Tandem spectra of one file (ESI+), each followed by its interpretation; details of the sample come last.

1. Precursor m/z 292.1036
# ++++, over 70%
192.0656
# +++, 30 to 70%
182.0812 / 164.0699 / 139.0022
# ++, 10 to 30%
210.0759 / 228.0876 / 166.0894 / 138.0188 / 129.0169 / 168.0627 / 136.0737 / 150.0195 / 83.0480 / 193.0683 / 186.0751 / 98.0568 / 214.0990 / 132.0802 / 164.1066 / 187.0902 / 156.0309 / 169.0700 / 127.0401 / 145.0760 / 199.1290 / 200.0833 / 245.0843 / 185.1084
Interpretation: Precursor loses CH2O2 + H2O to 228.0876. Ion formula probably C11H18NO8+. RT = 2.5 min

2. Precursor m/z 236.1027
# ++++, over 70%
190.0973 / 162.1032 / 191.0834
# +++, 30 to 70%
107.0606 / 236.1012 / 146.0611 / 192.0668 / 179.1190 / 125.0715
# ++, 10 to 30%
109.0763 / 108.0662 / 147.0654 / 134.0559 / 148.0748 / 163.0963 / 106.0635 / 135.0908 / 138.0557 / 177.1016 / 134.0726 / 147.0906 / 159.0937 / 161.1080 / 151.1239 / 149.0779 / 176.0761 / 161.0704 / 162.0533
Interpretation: Precursor loses CH2O2 to 190.0973, C2H2O3 to 162.1032, C2H5NO2 to 161.0704, C5H7NO3 to 107.0606. Likely formula C11H13N3O3 ([M+H]+, ion C11H14N3O3+). RT = 3.5 min

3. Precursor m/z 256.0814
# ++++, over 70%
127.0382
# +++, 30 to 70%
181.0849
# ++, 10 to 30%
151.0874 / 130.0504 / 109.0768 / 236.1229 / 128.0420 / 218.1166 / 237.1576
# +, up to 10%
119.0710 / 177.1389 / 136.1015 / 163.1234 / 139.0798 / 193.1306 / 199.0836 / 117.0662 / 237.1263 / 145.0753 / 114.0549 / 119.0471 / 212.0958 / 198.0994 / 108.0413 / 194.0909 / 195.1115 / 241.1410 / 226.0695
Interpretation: Precursor loses C5H7NO3 to 127.0382. Ion formula probably C11H14NO6+. RT = 2.2 min

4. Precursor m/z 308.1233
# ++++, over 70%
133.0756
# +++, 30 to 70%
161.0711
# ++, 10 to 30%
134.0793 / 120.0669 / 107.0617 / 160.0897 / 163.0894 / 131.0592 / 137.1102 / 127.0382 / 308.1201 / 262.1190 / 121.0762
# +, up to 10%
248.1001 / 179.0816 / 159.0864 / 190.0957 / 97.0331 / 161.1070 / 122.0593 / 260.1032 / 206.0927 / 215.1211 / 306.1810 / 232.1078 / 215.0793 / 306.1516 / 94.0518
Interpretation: Precursor loses CH2O2 to 262.1190. Likely formula C14H17N3O5 ([M+H]+, ion C14H18N3O5+). RT = 2.9 min

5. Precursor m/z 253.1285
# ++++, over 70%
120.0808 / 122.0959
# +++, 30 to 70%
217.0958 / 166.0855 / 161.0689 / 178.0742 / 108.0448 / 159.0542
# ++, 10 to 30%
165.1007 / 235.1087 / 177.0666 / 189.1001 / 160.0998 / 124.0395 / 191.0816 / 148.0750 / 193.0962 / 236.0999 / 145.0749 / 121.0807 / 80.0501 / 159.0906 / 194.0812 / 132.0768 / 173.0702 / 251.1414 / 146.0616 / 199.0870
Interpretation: Fragments with one fitting formula: 122.0959 C8H12N+, 120.0808 C8H10N+, 80.0501 C5H6N+. Often a marker: 120.0808 (phenylalanine immonium); isomers are possible. No confident formula. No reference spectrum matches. RT = 2.1 min

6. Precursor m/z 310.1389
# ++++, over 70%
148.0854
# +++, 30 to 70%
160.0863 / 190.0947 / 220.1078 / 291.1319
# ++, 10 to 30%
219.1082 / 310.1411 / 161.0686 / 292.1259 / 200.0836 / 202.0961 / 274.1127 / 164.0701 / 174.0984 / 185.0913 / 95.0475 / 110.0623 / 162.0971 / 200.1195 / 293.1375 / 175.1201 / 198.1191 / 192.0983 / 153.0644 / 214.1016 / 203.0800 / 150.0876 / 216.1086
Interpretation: Precursor loses C6H10O5 to 148.0854. Ion formula probably C14H20N3O5+. RT = 2.7 min.
Candidates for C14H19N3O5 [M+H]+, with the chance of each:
- Cn1cc2cc(NCC(=O)C(O)C(O)C(O)CO)ccc2n1 (in silico), p=11%
- OCC1OC(n2cnc(C3(CO)C=CC=CC3)n2)C(O)C1O, p=3%
- something else, p=86%

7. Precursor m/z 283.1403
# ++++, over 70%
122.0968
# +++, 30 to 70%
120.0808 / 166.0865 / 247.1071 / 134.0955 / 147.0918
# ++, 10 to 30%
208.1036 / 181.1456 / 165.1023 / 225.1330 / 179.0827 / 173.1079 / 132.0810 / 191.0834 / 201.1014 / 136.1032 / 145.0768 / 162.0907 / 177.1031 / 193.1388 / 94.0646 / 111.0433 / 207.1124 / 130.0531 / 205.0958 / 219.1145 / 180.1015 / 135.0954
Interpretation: Fragments with one fitting formula: 132.0810 C9H10N+, 122.0968 C8H12N+, 120.0808 C8H10N+, 94.0646 C6H8N+. Often a marker: 120.0808 (phenylalanine immonium); isomers are possible. Ranked ion formulas (unconfirmed): C12H19N4O4+ (77% of fragment height). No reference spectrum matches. RT = 1.6 min

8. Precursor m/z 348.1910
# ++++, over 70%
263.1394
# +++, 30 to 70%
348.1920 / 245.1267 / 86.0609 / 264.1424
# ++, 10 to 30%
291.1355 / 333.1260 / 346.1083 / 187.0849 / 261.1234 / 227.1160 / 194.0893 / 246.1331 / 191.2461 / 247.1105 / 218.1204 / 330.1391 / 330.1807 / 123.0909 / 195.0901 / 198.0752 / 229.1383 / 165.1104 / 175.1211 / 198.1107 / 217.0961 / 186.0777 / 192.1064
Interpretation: Precursor loses H2O to 330.1807. Fragments with one fitting formula: 86.0609 C4H8NO+. Ranked ion formulas (unconfirmed): C18H26N3O4+ (64% of fragment height); C16H31NO5P+ (68% of fragment height). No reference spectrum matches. RT = 2.1 min

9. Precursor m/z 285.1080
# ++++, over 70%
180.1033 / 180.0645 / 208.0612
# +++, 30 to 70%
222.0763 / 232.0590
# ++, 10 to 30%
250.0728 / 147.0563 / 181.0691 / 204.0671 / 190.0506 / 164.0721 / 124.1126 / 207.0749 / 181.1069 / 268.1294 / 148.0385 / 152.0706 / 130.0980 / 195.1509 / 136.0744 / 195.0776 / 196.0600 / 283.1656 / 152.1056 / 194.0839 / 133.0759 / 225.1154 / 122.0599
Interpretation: Composition C12H17N2O6+; not identified further. RT = 2.1 min

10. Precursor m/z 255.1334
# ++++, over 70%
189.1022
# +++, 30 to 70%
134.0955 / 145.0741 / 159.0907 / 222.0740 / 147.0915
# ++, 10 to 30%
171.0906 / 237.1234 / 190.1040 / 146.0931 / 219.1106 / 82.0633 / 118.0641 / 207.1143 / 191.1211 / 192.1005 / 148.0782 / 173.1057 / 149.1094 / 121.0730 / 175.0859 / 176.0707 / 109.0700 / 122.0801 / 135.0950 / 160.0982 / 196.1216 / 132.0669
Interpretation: Precursor loses H2O to 237.1234. Ion formula probably C12H19N2O4+. This spectrum alone may not be enough to confirm it. RT = 3.1 min

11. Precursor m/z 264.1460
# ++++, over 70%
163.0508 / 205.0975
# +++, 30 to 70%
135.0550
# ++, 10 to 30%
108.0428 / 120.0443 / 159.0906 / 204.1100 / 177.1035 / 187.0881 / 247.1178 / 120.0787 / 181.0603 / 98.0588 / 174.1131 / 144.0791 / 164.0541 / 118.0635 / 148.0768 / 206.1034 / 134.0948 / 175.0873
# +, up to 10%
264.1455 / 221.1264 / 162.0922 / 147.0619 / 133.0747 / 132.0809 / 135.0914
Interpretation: Ion formula probably C12H18N5O2+. RT = 3.4 min

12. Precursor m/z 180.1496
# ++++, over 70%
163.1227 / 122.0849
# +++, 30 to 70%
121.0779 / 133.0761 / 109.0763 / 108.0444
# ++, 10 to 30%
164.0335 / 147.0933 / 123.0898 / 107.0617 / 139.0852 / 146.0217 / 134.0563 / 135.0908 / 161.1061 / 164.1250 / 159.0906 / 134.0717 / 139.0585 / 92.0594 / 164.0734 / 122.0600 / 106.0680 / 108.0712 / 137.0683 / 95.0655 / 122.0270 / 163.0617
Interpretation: Precursor loses NH3 to 163.1227, C2H7N to 135.0908. Likely formula C10H17N3 ([M+H]+, ion C10H18N3+). Much of the strong signal is not assigned to this ion. RT = 2.3 min

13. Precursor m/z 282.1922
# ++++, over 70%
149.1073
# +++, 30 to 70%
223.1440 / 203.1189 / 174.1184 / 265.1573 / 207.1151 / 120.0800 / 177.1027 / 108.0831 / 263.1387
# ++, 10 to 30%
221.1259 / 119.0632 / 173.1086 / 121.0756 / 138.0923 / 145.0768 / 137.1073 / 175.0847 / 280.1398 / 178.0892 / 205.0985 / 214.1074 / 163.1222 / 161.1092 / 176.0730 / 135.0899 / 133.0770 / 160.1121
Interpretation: Fragments with one fitting formula: 160.1121 C11H14N+, 137.1073 C8H13N2+, 121.0756 C7H9N2+. No confident formula. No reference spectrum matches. RT = 3.4 min

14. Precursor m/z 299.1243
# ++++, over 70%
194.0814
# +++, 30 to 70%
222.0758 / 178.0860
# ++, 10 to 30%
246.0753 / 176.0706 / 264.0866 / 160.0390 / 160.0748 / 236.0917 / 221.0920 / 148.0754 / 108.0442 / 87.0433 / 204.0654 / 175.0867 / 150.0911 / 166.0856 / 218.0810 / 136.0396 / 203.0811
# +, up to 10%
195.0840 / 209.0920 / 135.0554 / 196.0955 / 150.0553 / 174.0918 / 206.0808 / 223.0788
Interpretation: Precursor loses H2O + NH3 to 264.0866. Ion formula probably C13H19N2O6+. RT = 3.1 min

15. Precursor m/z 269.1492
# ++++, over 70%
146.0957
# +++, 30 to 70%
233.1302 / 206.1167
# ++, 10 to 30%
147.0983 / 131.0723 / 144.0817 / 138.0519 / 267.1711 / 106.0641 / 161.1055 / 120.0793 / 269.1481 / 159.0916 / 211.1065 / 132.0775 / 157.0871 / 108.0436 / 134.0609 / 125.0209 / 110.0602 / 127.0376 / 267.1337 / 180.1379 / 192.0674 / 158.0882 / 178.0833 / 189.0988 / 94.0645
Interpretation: Peaks explained: 206.1167 C12H16NO2+, 146.0957 C10H12N+. Ion formula probably C13H21N2O4+. RT = 2.1 min.
Candidates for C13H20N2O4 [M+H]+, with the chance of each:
- Dihydroxymelphalan, NC(Cc1ccc(N(CCO)CCO)cc1)C(=O)O, p=38%
- something else, p=62%

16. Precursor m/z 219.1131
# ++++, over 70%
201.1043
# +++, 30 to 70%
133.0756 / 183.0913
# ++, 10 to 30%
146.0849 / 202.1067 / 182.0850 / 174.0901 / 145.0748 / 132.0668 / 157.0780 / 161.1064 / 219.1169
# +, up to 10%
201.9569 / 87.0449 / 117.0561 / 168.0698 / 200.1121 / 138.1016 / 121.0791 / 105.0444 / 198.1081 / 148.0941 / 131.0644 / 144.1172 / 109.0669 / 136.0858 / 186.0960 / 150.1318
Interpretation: Precursor loses 2 H2O to 183.0913. Fragment formulas: 183.0913 C12H11N2+, 133.0756 C8H9N2+. Likely formula C12H14N2O2 ([M+H]+, ion C12H15N2O2+). RT = 2.1 min

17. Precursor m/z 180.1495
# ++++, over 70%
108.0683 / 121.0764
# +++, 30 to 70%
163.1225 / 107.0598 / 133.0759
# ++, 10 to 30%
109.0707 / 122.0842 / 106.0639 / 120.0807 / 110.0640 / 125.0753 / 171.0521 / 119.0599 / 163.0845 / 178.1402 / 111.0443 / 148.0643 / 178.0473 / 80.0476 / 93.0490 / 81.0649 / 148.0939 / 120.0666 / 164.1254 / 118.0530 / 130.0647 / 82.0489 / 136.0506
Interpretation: Precursor loses NH3 to 163.1225, C3H9N to 121.0764. Likely formula C10H17N3 ([M+H]+, ion C10H18N3+). RT = 2.9 min

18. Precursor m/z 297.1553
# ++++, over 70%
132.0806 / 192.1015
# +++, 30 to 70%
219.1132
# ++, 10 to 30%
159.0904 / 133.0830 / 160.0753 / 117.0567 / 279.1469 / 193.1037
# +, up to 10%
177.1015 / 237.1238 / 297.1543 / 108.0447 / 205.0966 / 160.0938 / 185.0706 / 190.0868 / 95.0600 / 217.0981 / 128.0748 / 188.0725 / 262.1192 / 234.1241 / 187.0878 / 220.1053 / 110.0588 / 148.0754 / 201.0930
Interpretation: Ion formula probably C13H21N4O4+. RT = 2.8 min.
Candidates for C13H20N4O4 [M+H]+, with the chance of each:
- COC(=O)C(CCCNC(=N)N)n1c(C=O)ccc1CO (in silico), p=15%
- something else, p=85%

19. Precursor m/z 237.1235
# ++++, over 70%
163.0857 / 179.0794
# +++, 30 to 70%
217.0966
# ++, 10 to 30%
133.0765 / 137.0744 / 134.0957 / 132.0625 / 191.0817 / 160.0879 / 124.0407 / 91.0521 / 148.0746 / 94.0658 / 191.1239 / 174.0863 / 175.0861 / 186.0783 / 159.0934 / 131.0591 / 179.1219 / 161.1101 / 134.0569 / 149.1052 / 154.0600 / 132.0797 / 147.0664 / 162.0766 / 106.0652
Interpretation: Precursor loses C2H6O to 191.0817. Fragment formulas: 163.0857 C9H11N2O+, 134.0957 C9H12N+, 133.0765 C8H9N2+. Likely formula C12H16N2O3 ([M+H]+, ion C12H17N2O3+). RT = 2.6 min

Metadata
Source: Solanum tuberosum
MS platform: maXis Impact
Treatment: Chips
Method: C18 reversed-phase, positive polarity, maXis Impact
Material: potato tuber
Strain: All Red
Flesh color: Red
Project: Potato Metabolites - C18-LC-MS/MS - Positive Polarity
